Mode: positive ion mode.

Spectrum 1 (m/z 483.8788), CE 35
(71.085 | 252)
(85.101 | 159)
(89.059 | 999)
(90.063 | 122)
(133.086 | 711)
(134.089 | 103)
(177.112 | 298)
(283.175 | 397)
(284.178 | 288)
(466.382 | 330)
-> Fragments with one fitting formula: 89.059 C4H9O2+, 85.101 C6H13+, 71.085 C5H11+. Possible markers: 89.059 (polyethylene glycol unit). The spectrum may be mixed. RT = 450 s

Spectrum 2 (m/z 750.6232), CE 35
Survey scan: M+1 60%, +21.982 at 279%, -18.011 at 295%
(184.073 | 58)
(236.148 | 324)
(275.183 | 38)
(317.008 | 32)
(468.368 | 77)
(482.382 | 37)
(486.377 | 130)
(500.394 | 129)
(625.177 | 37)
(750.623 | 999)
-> Peaks explained: 486.377 C27H52NO6+, 236.148 C10H22NO5+. Tentative composition C45H84NO7+. Confidence 0.55. RT = 451 s

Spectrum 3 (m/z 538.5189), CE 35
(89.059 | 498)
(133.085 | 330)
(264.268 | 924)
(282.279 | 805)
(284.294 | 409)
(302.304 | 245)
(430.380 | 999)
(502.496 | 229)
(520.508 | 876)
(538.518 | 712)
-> Fragments: 520.508 C34H66NO2+, 284.294 C18H38NO+, 282.279 C18H36NO+, 264.268 C18H34N+. The ion is C34H68NO3+. Class: Sphingolipids. Confidence 1.00. The spectrum may be mixed. RT = 452 s

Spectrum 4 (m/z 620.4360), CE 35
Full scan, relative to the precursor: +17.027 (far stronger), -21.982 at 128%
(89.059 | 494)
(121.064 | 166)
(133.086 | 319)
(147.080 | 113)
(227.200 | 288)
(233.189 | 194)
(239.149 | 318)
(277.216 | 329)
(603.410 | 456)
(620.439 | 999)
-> Losses from the precursor: NH3 to 603.410. Fragments with one fitting formula: 121.064 C8H9O+, 89.059 C4H9O2+. Possible markers: 89.059 (polyethylene glycol unit). RT = 452 s

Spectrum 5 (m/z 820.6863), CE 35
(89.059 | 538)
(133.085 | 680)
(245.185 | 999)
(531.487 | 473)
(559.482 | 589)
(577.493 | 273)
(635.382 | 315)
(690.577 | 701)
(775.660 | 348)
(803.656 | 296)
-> Fragments with one fitting formula: 89.059 C4H9O2+. Possible markers: 89.059 (polyethylene glycol unit). The spectrum may be mixed. RT = 452 s

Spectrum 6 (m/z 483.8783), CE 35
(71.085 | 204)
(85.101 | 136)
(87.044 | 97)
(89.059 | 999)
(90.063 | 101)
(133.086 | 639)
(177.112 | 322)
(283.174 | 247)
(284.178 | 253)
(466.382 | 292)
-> Fragments with one fitting formula: 89.059 C4H9O2+, 87.044 C4H7O2+, 85.101 C6H13+, 71.085 C5H11+. Possible markers: 89.059 (polyethylene glycol unit). The spectrum may be mixed. RT = 454 s

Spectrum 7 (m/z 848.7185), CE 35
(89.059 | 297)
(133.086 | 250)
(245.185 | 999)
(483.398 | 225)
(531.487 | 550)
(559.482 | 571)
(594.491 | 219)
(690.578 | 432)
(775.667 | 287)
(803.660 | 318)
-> Losses from the precursor: C2H7N to 803.660. Fragments with one fitting formula: 89.059 C4H9O2+. Possible markers: 89.059 (polyethylene glycol unit). RT = 454 s

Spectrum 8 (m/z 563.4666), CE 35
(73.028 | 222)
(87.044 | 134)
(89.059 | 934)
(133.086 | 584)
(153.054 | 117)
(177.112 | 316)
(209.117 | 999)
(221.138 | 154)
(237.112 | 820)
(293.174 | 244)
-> Ion C35H63O5+, likely [M+H]+ of C35H62O5; structure open. This scan alone may not settle the call. Confidence 0.90. The spectrum may be mixed. RT = 455 s

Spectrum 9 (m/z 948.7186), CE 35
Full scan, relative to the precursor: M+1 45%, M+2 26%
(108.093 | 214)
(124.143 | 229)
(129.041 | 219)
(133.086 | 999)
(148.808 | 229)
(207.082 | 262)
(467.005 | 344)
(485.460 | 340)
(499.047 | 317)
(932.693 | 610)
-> No annotation. RT = 456 s

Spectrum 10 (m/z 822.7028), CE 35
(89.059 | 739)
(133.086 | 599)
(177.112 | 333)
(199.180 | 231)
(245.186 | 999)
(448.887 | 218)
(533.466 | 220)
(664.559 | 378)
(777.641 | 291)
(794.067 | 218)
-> Fragments with one fitting formula: 89.059 C4H9O2+. Possible markers: 89.059 (polyethylene glycol unit). The spectrum may be mixed. RT = 456 s

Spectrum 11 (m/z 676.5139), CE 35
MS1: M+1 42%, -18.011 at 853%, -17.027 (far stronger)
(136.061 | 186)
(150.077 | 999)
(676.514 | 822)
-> Fragments with one fitting formula: 150.077 C6H8N5+, 136.061 C5H6N5+. Possible markers: 136.061 (protonated adenine). RT = 456 s

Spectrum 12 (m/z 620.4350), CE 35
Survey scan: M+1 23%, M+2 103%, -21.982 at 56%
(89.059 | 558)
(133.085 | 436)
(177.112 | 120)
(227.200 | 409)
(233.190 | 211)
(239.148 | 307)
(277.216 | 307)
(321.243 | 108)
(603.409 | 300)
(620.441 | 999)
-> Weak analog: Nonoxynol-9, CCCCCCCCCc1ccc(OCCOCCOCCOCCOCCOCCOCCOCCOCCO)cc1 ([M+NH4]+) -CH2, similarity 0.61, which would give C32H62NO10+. Losses from the precursor: NH3 to 603.409. Fragments with one fitting formula: 89.059 C4H9O2+. Possible markers: 89.059 (polyethylene glycol unit). RT = 456 s

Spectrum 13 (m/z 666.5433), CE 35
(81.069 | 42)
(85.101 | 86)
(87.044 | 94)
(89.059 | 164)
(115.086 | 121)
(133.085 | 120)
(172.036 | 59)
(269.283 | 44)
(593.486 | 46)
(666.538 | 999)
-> Fragments with one fitting formula: 115.086 C5H11N2O+, 89.059 C4H9O2+, 87.044 C4H7O2+, 85.101 C6H13+, 81.069 C6H9+. Possible markers: 89.059 (polyethylene glycol unit). The spectrum may be mixed. RT = 457 s

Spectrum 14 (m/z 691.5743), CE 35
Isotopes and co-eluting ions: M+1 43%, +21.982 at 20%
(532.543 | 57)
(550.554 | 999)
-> Assigned ions: 550.554 C36H72NO2+, 532.543 C36H70NO+. A weak lead: PE-Cer 36:0;O2, C38H79N2O6P, [M+H]+. Confidence 0.60. RT = 457 s

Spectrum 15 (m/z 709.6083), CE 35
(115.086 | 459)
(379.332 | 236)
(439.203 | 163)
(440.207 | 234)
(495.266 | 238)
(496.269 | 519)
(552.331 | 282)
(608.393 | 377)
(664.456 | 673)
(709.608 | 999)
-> Fragments with one fitting formula: 115.086 C5H11N2O+. The spectrum may be mixed. RT = 458 s

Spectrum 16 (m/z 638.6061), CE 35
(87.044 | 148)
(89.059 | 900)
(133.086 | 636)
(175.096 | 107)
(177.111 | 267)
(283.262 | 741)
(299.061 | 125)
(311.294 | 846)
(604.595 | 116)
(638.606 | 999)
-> The ion is C40H80NO4+. This scan alone may not settle the call. Confidence 0.93. The spectrum may be mixed. RT = 460 s

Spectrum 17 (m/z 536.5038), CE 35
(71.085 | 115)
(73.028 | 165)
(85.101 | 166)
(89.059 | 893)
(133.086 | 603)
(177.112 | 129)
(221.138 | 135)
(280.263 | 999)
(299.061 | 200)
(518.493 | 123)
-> Losses from the precursor: H2O to 518.493. Fragments with one fitting formula: 89.059 C4H9O2+, 85.101 C6H13+, 73.028 C3H5O2+, 71.085 C5H11+. Possible markers: 89.059 (polyethylene glycol unit). RT = 461 s

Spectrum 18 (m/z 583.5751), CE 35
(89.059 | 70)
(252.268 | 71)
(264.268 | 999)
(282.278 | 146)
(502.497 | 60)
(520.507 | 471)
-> A weak lead: Cer 36:1;O2, C36H71NO3, [M+NH4]+. Confidence 0.62. RT = 461 s

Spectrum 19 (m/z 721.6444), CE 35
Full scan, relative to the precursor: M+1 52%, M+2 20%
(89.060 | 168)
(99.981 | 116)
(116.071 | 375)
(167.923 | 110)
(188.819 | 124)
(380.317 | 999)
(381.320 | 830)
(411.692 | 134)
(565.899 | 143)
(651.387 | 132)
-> Fragments with one fitting formula: 116.071 C5H10NO2+, 89.060 C4H9O2+. Possible markers: 89.060 (polyethylene glycol unit). RT = 461 s

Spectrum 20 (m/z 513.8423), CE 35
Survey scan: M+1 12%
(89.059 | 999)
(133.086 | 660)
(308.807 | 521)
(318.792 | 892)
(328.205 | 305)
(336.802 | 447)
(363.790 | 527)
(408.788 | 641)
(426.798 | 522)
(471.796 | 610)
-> Losses from the precursor: C3H6 to 471.796. Fragments with one fitting formula: 89.059 C4H9O2+. Possible markers: 89.059 (polyethylene glycol unit). RT = 462 s

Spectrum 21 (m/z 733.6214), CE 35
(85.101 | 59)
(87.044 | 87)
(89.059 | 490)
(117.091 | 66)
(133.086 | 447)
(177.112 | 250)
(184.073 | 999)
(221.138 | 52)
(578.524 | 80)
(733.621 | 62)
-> Ion C41H86N2O6P+, likely [M+H]+ of C41H85N2O6P; structure open. Class: Sphingolipids. This scan alone may not settle the call. Confidence 0.85. The spectrum may be mixed. RT = 462 s

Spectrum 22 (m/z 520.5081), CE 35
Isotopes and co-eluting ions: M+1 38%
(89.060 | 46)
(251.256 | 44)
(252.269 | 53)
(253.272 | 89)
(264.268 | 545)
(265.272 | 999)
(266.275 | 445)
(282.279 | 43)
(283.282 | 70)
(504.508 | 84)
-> Peaks explained: 282.279 C18H36NO+, 264.268 C18H34N+. The ion is C34H66NO2+. Some main peaks are unassigned, so the spectrum may be mixed. RT = 462 s

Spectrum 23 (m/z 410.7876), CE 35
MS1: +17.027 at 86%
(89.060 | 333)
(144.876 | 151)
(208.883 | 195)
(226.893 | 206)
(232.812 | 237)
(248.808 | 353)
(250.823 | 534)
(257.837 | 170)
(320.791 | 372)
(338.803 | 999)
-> Likely inorganic or metal-containing ion. Confidence 0.80. RT = 462 s

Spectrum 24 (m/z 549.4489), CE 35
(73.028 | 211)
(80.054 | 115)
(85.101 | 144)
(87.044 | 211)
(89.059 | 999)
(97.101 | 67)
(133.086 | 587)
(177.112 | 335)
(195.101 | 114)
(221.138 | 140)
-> Fragments with one fitting formula: 97.101 C7H13+, 89.059 C4H9O2+, 87.044 C4H7O2+, 85.101 C6H13+, 73.028 C3H5O2+. Possible markers: 89.059 (polyethylene glycol unit). The spectrum may be mixed. RT = 463 s

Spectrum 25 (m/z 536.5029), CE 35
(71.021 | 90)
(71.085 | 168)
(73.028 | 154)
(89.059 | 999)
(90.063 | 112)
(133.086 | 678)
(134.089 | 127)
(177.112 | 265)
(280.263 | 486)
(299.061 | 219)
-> Tentative composition C34H66NO3+. This spectrum alone may not be enough to confirm it. Confidence 0.75. RT = 464 s

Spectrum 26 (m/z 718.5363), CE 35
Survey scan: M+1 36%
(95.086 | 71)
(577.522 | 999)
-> The ion is C39H77NO8P+. This scan alone may not settle the call. RT = 464 s

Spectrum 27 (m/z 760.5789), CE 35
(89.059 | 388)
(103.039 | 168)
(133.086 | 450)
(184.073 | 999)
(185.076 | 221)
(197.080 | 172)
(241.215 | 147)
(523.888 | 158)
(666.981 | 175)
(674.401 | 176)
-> Fragments with one fitting formula: 103.039 C4H7O3+, 89.059 C4H9O2+. Possible markers: 89.059 (polyethylene glycol unit). The spectrum may be mixed. RT = 465 s

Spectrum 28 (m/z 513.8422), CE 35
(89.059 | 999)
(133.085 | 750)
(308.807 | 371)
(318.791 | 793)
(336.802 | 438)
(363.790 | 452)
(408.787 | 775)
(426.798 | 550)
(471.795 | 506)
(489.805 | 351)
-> Losses from the precursor: C3H6 to 471.795. Fragments with one fitting formula: 89.059 C4H9O2+. Possible markers: 89.059 (polyethylene glycol unit). The spectrum may be mixed. RT = 466 s

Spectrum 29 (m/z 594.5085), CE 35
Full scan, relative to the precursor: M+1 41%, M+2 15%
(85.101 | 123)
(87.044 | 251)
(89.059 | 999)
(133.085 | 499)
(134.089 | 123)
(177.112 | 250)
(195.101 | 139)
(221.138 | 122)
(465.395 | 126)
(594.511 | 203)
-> Fragments with one fitting formula: 89.059 C4H9O2+, 87.044 C4H7O2+, 85.101 C6H13+. Possible markers: 89.059 (polyethylene glycol unit). RT = 466 s

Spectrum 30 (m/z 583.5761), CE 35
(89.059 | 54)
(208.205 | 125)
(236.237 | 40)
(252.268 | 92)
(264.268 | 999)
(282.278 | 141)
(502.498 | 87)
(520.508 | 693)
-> Main product ions: 520.508 C34H66NO2+, 282.278 C18H36NO+, 264.268 C18H34N+, 208.205 C14H26N+. A weak lead: Cer 36:1;O2, C36H71NO3, [M+NH4]+. Confidence 0.61. The spectrum may be mixed. RT = 467 s

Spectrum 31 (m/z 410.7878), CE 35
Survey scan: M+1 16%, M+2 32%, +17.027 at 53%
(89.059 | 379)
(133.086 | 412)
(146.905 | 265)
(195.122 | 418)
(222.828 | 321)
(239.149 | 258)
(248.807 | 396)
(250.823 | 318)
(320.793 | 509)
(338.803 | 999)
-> Likely inorganic or metal-containing ion. This scan alone may not settle the call. Confidence 0.78. RT = 467 s

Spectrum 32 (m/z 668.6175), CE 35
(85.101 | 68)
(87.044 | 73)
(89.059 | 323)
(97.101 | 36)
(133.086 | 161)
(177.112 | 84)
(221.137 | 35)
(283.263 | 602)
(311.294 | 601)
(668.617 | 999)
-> Peaks explained: 311.294 C20H39O2+, 283.263 C18H35O2+, 97.101 C7H13+, 87.044 C4H7O2+, 85.101 C6H13+. Tentative composition C41H82NO5+. The spectrum may be mixed. RT = 467 s

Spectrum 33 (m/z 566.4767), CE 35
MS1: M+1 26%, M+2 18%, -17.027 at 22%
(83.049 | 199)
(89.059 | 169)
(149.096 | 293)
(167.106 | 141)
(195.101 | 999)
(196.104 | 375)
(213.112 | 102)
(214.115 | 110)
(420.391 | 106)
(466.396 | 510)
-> Tentative composition C34H64NO5+. This scan alone may not settle the call. Confidence 0.70. RT = 468 s

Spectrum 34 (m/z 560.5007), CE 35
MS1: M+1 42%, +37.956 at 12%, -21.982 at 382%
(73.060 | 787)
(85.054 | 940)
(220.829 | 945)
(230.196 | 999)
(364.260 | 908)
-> The ion is C34H67NNaO3+. This ion alone may not settle the call. Some main peaks are unassigned, so the spectrum may be mixed. RT = 468 s

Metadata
Sample origin: Homo sapiens
MS platform: Obitrap ID-X Tribrid
Study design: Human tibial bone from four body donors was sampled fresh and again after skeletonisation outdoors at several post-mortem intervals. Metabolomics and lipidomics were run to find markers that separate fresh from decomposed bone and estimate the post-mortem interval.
Sample: method: reversed-phase C18, positive ESI, lipidomics; time: 219 days post-mortem; material: tibial bone; clinical group: deceased body donor; decomposition stage: Skeletonised
Project: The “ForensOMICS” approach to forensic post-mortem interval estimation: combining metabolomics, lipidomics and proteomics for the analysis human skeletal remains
